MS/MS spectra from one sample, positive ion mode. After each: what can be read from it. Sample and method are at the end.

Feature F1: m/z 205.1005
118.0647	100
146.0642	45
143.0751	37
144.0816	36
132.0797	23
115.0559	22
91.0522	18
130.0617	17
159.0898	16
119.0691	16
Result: Likely formula C11H12N2O2 ([M+H]+, ion C11H13N2O2+). tR 43 s.
Peak formulas, by exact mass: 91.0522 C2H7N2O2+ (loss of C9H6) | 115.0559 C9H7+ (loss of C2H6N2O2) | 118.0647 C8H8N+ (loss of C3H5NO2) | 132.0797 C9H10N+ (loss of C2H3NO2) | 144.0816 C10H10N+ (loss of CH3NO2)
Structure candidates for C11H12N2O2 [M+H]+, most likely first: 0.21 Tryptophan, NC(Cc1c[nH]c2ccccc12)C(=O)O | 0.79 other

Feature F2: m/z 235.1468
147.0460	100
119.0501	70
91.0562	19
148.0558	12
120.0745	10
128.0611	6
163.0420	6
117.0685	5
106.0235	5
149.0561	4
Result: [M+H]+ of C13H18N2O2; best candidate, uncertain: Coumaroyl putrescin, NCCCCNC(=O)C=Cc1ccc(O)cc1. tR 46 s.
Peak formulas, by exact mass: 117.0685 C9H9+ (loss of C4H10N2O2) | 119.0501 C8H7O+ (loss of C5H12N2O) | 147.0460 C9H7O2+ (loss of C4H12N2)
Structure candidates for C13H18N2O2 [M+H]+, most likely first: 0.56 Coumaroyl putrescin, NCCCCNC(=O)C=Cc1ccc(O)cc1 | 0.44 other

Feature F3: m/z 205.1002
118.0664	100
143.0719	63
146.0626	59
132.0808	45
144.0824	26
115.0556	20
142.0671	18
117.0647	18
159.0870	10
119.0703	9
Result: Likely Tryptophan, NC(Cc1c[nH]c2ccccc12)C(=O)O (C11H12N2O2, [M+H]+). tR 54 s.
Peak formulas, by exact mass: 115.0556 C9H7+ (loss of C2H6N2O2) | 117.0647 C4H9N2O2+ (loss of C7H4) | 118.0664 C8H8N+ (loss of C3H5NO2) | 132.0808 C9H10N+ (loss of C2H3NO2) | 142.0671 C10H8N+ (loss of CH5NO2) | 144.0824 C10H10N+ (loss of CH3NO2)
Structure candidates for C11H12N2O2 [M+H]+, most likely first: 0.71 Tryptophan, NC(Cc1c[nH]c2ccccc12)C(=O)O | 0.29 other

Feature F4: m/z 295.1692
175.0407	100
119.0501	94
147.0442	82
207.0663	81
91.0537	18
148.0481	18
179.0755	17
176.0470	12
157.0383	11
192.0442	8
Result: The ion is C15H23N2O4+. tR 100 s.
Peak formulas, by exact mass: 91.0537 C7H7+ | 119.0501 C8H7O+ (loss of C7H16N2O3) | 147.0442 C9H7O2+ (loss of C6H16N2O2) | 157.0383 C9H5N2O+ (loss of C6H18O3) | 207.0663 C11H11O4+ (loss of C4H12N2)

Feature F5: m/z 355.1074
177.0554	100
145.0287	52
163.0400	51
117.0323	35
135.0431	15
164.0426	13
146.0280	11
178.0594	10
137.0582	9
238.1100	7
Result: Likely Chlorogenic Acid, O=C(C=Cc1ccc(O)c(O)c1)OC1CC(O)(C(=O)O)CC(O)C1O or a close isomer (C16H18O9, [M+H]+). tR 103 s.
Peak formulas, by exact mass: 117.0323 C8H5O+ | 135.0431 C8H7O2+ | 137.0582 C8H9O2+ | 145.0287 C9H5O2+ | 163.0400 C9H7O3+ (loss of C7H12O6) | 177.0554 C10H9O3+ (loss of C6H10O6)
Structure candidates for C16H18O9 [M+H]+, most likely first: 0.37 Chlorogenic Acid, O=C(C=Cc1ccc(O)c(O)c1)OC1CC(O)(C(=O)O)CC(O)C1O | 0.03 Cryptochlorogenic acid, O=C(C=Cc1ccc(O)c(O)c1)OC1C(O)CC(O)(C(=O)O)CC1O | 0.03 1-Caffeoylquinic acid, O=C(C=Cc1ccc(O)c(O)c1)OC1(C(=O)O)CC(O)C(O)C(O)C1 | 0.57 other

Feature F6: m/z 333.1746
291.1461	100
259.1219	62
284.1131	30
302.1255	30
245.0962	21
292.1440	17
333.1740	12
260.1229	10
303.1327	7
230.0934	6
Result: Likely metal adduct ion. tR 135 s.

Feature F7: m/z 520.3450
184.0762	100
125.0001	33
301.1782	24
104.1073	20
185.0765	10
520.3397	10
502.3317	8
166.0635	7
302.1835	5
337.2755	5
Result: Likely formula C26H50NO7P ([M+H]+, ion C26H51NO7P+). Class: Glycerophospholipids. tR 303 s.
Peak formulas, by exact mass: 104.1073 C5H14NO+ | 125.0001 C2H6O4P+ | 184.0762 C12H10NO+ | 301.1782 C12H30O6P+ | 337.2755 C21H37O3+ (loss of C5H14NO4P) | 502.3317 C26H49NO6P+ (loss of H2O) | 520.3397 C26H51NO7P+ (precursor)

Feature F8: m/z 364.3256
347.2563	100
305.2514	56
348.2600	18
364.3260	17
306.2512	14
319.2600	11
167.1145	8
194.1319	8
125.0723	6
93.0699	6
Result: Ion formula probably C23H42NO2+. A better scan would help confirm this. Much of the strong signal is not assigned to this ion. tR 330 s.

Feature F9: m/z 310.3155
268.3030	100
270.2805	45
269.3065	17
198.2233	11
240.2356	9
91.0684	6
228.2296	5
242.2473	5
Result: Ion formula probably C20H40NO+. tR 443 s.
Peak formulas, by exact mass: 198.2233 C13H28N+ (loss of C7H12O) | 228.2296 C14H30NO+ (loss of C6H10) | 242.2473 C15H32NO+ (loss of C5H8) | 268.3030 C18H38N+ (loss of C2H2O) | 270.2805 C17H36NO+ (loss of C3H4)

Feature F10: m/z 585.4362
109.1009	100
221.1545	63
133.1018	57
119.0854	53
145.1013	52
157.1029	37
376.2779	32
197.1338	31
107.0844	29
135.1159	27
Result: Likely formula C40H56O3 ([M+H]+, ion C40H57O3+). A better scan would help confirm this. tR 445 s.
Peak formulas, by exact mass: 107.0844 C8H11+ | 109.1009 C8H13+ | 119.0854 C9H11+ | 133.1018 C10H13+ | 135.1159 C10H15+ | 145.1013 C11H13+ | 157.1029 C12H13+ | 197.1338 C15H17+ | 221.1545 C14H21O2+
Structure candidates for C40H56O3 [M+H]+, most likely first: 0.19 Antheraxanthin, CC(C=CC=C(C)C=CC1=C(C)CC(O)CC1(C)C)=CC=CC=C(C)C=CC=C(C)C=CC12OC1(C)CC(O)CC2(C)C | 0.17 capsanthin, CC(C=CC=C(C)C=CC(=O)C1(C)CC(O)CC1(C)C)=CC=CC=C(C)C=CC=C(C)C=CC1=C(C)CC(O)CC1(C)C | 0.03 CC(=O)CCCC(C)(C)C(=O)C=CC(C)=CC=CC(C)=CC=CC=C(C)C=CC=C(C)C=CC12OC1(C)CCCC2(C)C | 0.61 other

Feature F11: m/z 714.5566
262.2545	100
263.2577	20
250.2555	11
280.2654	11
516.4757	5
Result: A weak lead: HexCer 34:2;O3, C40H75NO9, [M+H]+. tR 488 s.
Peak formulas, by exact mass: 250.2555 C17H32N+ | 262.2545 C18H32N+ | 280.2654 C18H34NO+ | 516.4757 C34H62NO2+ (loss of C6H14O7)

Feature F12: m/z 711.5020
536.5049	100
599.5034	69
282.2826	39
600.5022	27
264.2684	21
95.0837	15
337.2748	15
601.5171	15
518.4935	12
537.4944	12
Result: [M+H]+ of C40H71O8P; a weak lead is CCCCCC=CCC=CCCCCCCCC(=O)OCC(COP(=O)(O)OC)OC(=O)CCCCCCCC=CCC=CCCCCC or something close to it. A better scan would help confirm this. tR 497 s.
Peak formulas, by exact mass: 95.0837 C7H11+ | 337.2748 C21H37O3+ | 537.4944 C34H65O4+ (loss of C6H7O4P) | 599.5034 C39H67O4+ (loss of CH5O4P)
Structure candidates for C40H71O8P [M+H]+, most likely first: 0.58 CCCCCC=CCC=CCCCCCCCC(=O)OCC(COP(=O)(O)OC)OC(=O)CCCCCCCC=CCC=CCCCCC | 0.06 CCC=CCC=CCC=CCCCCCCCCCC(=O)OC(COC(=O)CCCCCCCC=CCCCCCC)COP(=O)(O)OC | 0.36 other

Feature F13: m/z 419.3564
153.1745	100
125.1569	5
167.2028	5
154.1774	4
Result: Ion formula probably C27H47O3+. A better scan would help confirm this. Much of the strong signal is not assigned to this ion. tR 517 s.

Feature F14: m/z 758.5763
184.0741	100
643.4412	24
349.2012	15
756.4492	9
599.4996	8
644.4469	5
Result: Ion formula probably C42H81NO8P+. tR 554 s.
Peak formulas, by exact mass: 349.2012 C20H29O5+ | 643.4412 C35H64O8P+ (loss of C7H17N)

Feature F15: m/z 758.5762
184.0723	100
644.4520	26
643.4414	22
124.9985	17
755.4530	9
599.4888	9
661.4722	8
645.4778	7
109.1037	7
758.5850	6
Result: Likely formula C42H80NO8P ([M+H]+, ion C42H81NO8P+). tR 579 s.
Peak formulas, by exact mass: 124.9985 C2H6O4P+ | 184.0723 C5H15NO4P+

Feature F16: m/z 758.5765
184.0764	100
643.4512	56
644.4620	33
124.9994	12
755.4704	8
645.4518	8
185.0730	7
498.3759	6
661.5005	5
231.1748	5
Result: Likely formula C42H80NO8P ([M+H]+, ion C42H81NO8P+). tR 601 s.
Peak formulas, by exact mass: 124.9994 C2H6O4P+ | 184.0764 C12H10NO+ | 231.1748 C16H23O+ | 644.4620 C35H67NO7P+ (loss of C7H14O) | 645.4518 C35H66O8P+ (loss of C7H15N)

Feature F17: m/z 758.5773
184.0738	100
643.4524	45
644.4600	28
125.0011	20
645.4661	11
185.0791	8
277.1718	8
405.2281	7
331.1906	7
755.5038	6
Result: Ion formula probably C42H81NO8P+. A better scan would help confirm this. tR 608 s.
Peak formulas, by exact mass: 125.0011 C2H6O4P+ | 644.4600 C35H67NO7P+ (loss of C7H14O)

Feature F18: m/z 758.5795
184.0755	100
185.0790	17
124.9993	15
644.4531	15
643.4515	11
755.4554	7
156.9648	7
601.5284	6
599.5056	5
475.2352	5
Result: A weak lead: PC 34:2, C42H80NO8P, [M+H]+. tR 653 s.
Peak formulas, by exact mass: 124.9993 C2H6O4P+ | 599.5056 C39H67O4+ (loss of C3H14NO4P) | 601.5284 C36H74O4P+ (loss of C6H7NO4)

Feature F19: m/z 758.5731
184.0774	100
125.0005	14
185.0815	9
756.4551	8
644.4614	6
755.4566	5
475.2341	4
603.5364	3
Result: A weak lead: PC 34:2, C42H80NO8P, [M+H]+. tR 655 s.
Peak formulas, by exact mass: 125.0005 C2H6O4P+ | 184.0774 C12H10NO+ | 644.4614 C35H67NO7P+ (loss of C7H14O)

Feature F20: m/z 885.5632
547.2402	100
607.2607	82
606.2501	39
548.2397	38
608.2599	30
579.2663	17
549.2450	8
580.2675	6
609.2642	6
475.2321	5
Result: Likely formula C55H72N4O6 ([M+H]+, ion C55H73N4O6+). tR 659 s.
Peak formulas, by exact mass: 547.2402 C33H31N4O4+ | 548.2397 C35H34NO5+ | 579.2663 C34H35N4O5+ | 607.2607 C35H35N4O6+
Structure candidates for C55H72N4O6 [M+H]+, most likely first: 0.30 C=CC1=C(C)C2=NC1=CC1=NC(=C(CC)C1=CO)C=c1[nH]c3c(c1C)C(=O)C(C(=O)OC)C=3C1=NC(=C2)C(C)C1CCC(=O)OCC=C(C)CCCC(C)CCCC(C)CCCC(C)C | 0.07 C=CC1=C(C)C2=NC1=CC1=NC(=CC3=NC4=C(C5=NC(=C2)C(C)C5CCC(=O)OCC=C(C)CCCC(C)CCCC(C)CCCC(C)C)C(O)(C(=O)OC)C(=O)C4=C3C)C(CC)=C1C | 0.04 C=CC1=C2C=C3N=C(C=c4[nH]c5c(c4C)C(=O)C(C(=O)OC)C=5C4=NC(=CC(=N2)C1=CO)C(C)C4CCC(=O)OCC=C(C)CCCC(C)CCCC(C)CCCC(C)C)C(CC)=C3C | 0.59 other

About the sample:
The study covers: Solanum lycopersicum, Capsicum annuum, Solanum umbelliferum
Mass spectrometer: micrOTOF-Q II
Preparation in this study: Tissue extracted in 2:2:1 ethyl acetate:methanol:water with bead beating, dried, resuspended in 9:1 methanol:water; Agilent 1290 UHPLC, C18 Kinetex column, Bruker QTOF ESI positive, DDA.
Extract: ethyl acetate:methanol:water 2:2:1
Material: stem
Title: 3D Nightshades MTQ
